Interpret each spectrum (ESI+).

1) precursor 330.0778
81.9660	1
93.1258	1
106.8860	1
120.8930	1
124.0512	1
164.0157	4 C8H6NOS+
174.1259	1
178.0315	5 C9H8NOS+
206.0261	32 C10H8NO2S+
269.0127	1
270.0201	3 C14H8NO3S+ (loss of C3H8O)
272.1995	18
274.0539	1
284.0367	3 C15H10NO3S+ (loss of C2H6O)
287.0249	1
295.1537	1
298.0524	1
302.0465	47 C15H12NO4S+ (loss of C2H4)
303.3432	1
313.1237	1
314.0727	1
315.0545	1
330.0778	100 C17H16NO4S+ (precursor)
Identity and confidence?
Best ion formula, uncertain: C17H16NO4S+. Confidence 0.63. RT 373 s.
Structure candidates for C17H15NO4S [M+H]+, most likely first: CCOc1ccc(C=C2N=C(c3cccs3)OC2=O)cc1OC (17%); CCOc1cc(C=C2OC(=O)c3c2cc(C)[nH]c3=S)ccc1O (5%); something else (78%)

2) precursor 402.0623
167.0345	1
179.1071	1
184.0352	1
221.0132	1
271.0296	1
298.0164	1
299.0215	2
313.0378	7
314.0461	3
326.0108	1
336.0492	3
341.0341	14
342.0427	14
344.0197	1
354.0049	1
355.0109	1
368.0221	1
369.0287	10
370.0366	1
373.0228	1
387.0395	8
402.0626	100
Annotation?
Precursor loses C2H4O2 to 342.0427. Formula candidates: C19H16NO7S+, score 0.88. Top candidate: [M+H]+ of C19H15NO7S. Assuming C19H16NO7S+: peaks explained: 370.0366 C18H12NO6S+, 368.0221 C18H10NO6S+, 344.0197 C16H10NO6S+, 342.0427 C17H12NO5S+, 336.0492 C18H10NO6+, 314.0461 C16H12NO4S+, 299.0215 C12H11O7S+, 298.0164 C15H8NO4S+. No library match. RT 390 s.

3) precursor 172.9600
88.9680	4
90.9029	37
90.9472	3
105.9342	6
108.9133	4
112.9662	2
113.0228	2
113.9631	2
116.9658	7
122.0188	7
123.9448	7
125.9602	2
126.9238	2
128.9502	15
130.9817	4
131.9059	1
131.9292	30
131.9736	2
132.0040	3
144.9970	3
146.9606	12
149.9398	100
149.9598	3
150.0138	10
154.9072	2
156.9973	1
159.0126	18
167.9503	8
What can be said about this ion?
Reads as inorganic or metal-containing ion. Confidence 0.80. RT 46 s.

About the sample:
Source given for the study: environmental samples
MS platform: Q Exactive
Study design: Non-targeted LC-MS/MS of dissolved organic matter extracted from Amazon rain-forest soil water. Samples appear to be taken at several sites, replicate plots and depths or times, alongside blanks and QC runs.
Preparation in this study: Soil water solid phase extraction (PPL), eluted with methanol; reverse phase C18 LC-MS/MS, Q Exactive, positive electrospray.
Sample: setting: Amazon rain-forest soil; material: soil dissolved organic matter; method: C18 reverse phase, positive mode, Q Exactive; extract: solid phase extraction (PPL), methanol
Dataset: Soil DOM
Repository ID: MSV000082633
